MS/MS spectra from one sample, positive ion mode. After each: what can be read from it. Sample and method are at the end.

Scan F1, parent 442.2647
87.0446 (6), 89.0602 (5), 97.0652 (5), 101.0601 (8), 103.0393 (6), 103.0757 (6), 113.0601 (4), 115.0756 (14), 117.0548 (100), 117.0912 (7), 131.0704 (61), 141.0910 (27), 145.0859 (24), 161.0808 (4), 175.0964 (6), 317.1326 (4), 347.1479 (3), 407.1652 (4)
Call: C19H40NO10+; most likely C19H36O10 as [M+NH4]+. No structure assigned. Estimated probability 0.90. Retention time: 6.6 min.
Peak assignments: m/z 87.0446 C4H7O2+ | m/z 89.0602 C4H9O2+ | m/z 97.0652 C6H9O+ | m/z 101.0601 C5H9O2+ | m/z 103.0393 C4H7O3+ | m/z 103.0757 C5H11O2+ | m/z 115.0756 C6H11O2+ | m/z 117.0548 C5H9O3+ | m/z 117.0912 C6H13O2+ | m/z 131.0704 C6H11O3+ | m/z 141.0910 C8H13O2+ | m/z 145.0859 C7H13O3+ | m/z 175.0964 C8H15O4+

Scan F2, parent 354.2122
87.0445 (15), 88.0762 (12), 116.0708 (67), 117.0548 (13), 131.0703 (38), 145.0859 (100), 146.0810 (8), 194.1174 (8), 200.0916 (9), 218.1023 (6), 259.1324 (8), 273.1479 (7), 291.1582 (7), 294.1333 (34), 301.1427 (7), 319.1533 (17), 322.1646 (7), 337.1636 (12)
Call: Ion formula probably C15H32NO8+. This scan alone may not settle the call. Estimated probability 0.82. Retention time: 6.6 min.
Peak assignments: m/z 87.0445 C4H7O2+ | m/z 117.0548 C5H9O3+ | m/z 131.0703 C6H11O3+ | m/z 145.0859 C7H13O3+ | m/z 194.1174 C11H16NO2+

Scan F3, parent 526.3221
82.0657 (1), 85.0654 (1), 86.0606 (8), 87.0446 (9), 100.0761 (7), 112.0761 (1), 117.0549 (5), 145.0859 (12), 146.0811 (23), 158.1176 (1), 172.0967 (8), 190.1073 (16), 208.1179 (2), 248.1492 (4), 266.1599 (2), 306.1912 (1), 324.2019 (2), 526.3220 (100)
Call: C24H48NO11+; most likely C24H47NO11 as [M+H]+. No structure assigned. Estimated probability 0.87. Retention time: 6.6 min.
Peak assignments: m/z 82.0657 C5H8N+ | m/z 85.0654 C5H9O+ | m/z 86.0606 C4H8NO+ | m/z 87.0446 C4H7O2+ | m/z 100.0761 C5H10NO+ | m/z 112.0761 C6H10NO+ | m/z 117.0549 C5H9O3+ | m/z 145.0859 C7H13O3+ | m/z 146.0811 C6H12NO3+ | m/z 158.1176 C8H16NO2+ | m/z 172.0967 C8H14NO3+ | m/z 190.1073 C8H16NO4+ | m/z 208.1179 C8H18NO5+ | m/z 248.1492 C11H22NO5+ | m/z 266.1599 C11H24NO6+ | m/z 306.1912 C14H28NO6+ | m/z 324.2019 C14H30NO7+ | m/z 526.3220 C24H48NO11+ precursor

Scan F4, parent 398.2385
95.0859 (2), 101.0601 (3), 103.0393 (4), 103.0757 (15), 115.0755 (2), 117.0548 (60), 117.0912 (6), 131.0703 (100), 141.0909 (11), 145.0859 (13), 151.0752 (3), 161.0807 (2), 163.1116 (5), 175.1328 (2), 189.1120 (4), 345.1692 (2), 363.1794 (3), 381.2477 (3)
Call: C17H36NO9+; most likely C17H32O9 as [M+NH4]+. No structure assigned. Estimated probability 0.72. Retention time: 6.5 min.
Peak assignments: m/z 103.0393 C4H7O3+ | m/z 103.0757 C5H11O2+ | m/z 117.0548 C5H9O3+ | m/z 117.0912 C6H13O2+ | m/z 131.0703 C6H11O3+ | m/z 141.0909 C8H13O2+ | m/z 145.0859 C7H13O3+ | m/z 163.1116 C11H15O+

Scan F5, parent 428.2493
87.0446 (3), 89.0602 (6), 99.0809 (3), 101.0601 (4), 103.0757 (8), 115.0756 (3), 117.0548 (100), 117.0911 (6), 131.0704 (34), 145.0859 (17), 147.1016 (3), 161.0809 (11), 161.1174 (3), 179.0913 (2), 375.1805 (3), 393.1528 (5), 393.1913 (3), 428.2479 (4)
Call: C18H38NO10+; most likely C18H34O10 as [M+NH4]+. No structure assigned. Estimated probability 0.82. Retention time: 6.5 min.
Peak assignments: m/z 89.0602 C4H9O2+ | m/z 103.0757 C5H11O2+ | m/z 117.0548 C5H9O3+ | m/z 117.0911 C6H13O2+ | m/z 131.0704 C6H11O3+ | m/z 145.0859 C7H13O3+ | m/z 161.0809 C7H13O4+ | m/z 428.2479 C18H38NO10+ precursor
Candidates for C18H34O10 [M+NH4]+, with the chance of each: CCOC(=O)COCCOCCOCCOCCOCCOCC(=O)OCC, p=0.23 | COC(=O)CCOCCOCCOCCOCCOCCOCCC(=O)OC, p=0.08 | O=CCOCCOCCOCCOCCOCCOCCOCCOCC=O, p=0.06 | CCOC(=O)CCOCCOCCOCCOCCOCCOCC(=O)OC, p=0.03 | none of these, p=0.60

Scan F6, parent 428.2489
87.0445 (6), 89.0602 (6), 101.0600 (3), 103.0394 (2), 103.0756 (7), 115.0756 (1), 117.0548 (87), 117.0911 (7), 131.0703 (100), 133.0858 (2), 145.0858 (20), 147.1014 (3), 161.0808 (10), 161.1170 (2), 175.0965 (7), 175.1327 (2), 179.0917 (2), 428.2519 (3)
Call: C18H38NO10+; most likely C18H34O10 as [M+NH4]+. No structure assigned. Likely class: Carboxylic acids and derivatives. Estimated probability 0.84. Retention time: 6.4 min.
Peak assignments: m/z 87.0445 C4H7O2+ | m/z 89.0602 C4H9O2+ | m/z 103.0756 C5H11O2+ | m/z 117.0548 C5H9O3+ | m/z 117.0911 C6H13O2+ | m/z 131.0703 C6H11O3+ | m/z 145.0858 C7H13O3+ | m/z 161.0808 C7H13O4+ | m/z 175.0965 C8H15O4+ | m/z 428.2519 C18H38NO10+ precursor
Candidates for C18H34O10 [M+NH4]+, with the chance of each: CCOC(=O)COCCOCCOCCOCCOCCOCC(=O)OCC, p=0.23 | COC(=O)CCOCCOCCOCCOCCOCCOCCC(=O)OC, p=0.08 | O=CCOCCOCCOCCOCCOCCOCCOCCOCC=O, p=0.06 | CCOC(=O)CCOCCOCCOCCOCCOCCOCC(=O)OC, p=0.03 | none of these, p=0.60

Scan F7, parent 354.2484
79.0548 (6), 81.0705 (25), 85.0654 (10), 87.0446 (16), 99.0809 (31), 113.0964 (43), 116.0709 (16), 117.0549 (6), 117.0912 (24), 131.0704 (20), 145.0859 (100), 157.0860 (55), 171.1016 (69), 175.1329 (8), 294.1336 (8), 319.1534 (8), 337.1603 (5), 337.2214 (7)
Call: C16H36NO7+; most likely C16H32O7 as [M+NH4]+. No structure assigned. Estimated probability 0.87. Retention time: 6.7 min.
Peak assignments: m/z 79.0548 C6H7+ | m/z 81.0705 C6H9+ | m/z 85.0654 C5H9O+ | m/z 87.0446 C4H7O2+ | m/z 99.0809 C6H11O+ | m/z 113.0964 C7H13O+ | m/z 117.0549 C5H9O3+ | m/z 117.0912 C6H13O2+ | m/z 131.0704 C6H11O3+ | m/z 145.0859 C7H13O3+ | m/z 157.0860 C8H13O3+ | m/z 171.1016 C9H15O3+ | m/z 175.1329 C9H19O3+ | m/z 337.2214 C16H33O7+ (NH3 lost)

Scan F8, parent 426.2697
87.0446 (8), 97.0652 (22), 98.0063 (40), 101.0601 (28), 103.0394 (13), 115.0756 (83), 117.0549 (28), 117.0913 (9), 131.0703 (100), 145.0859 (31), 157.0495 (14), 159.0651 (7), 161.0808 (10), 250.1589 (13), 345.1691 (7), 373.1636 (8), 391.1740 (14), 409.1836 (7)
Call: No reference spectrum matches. Formula: undetermined. Small ions: 161.0808 C7H13O4+, 159.0651 C7H11O4+, 157.0495 C7H9O4+, 145.0859 C7H13O3+, 131.0703 C6H11O3+, 117.0913 C6H13O2+, 117.0549 C5H9O3+, 115.0756 C6H11O2+, 103.0394 C4H7O3+, 101.0601 C5H9O2+, 97.0652 C6H9O+. Retention time: 6.6 min.

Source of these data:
Source given for the study: environmental samples
Acquired on: Q Exactive
Preparation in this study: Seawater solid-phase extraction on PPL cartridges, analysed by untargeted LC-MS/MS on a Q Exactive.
Material: coastal sea water DOM
Extract: PPL solid-phase extraction
Title: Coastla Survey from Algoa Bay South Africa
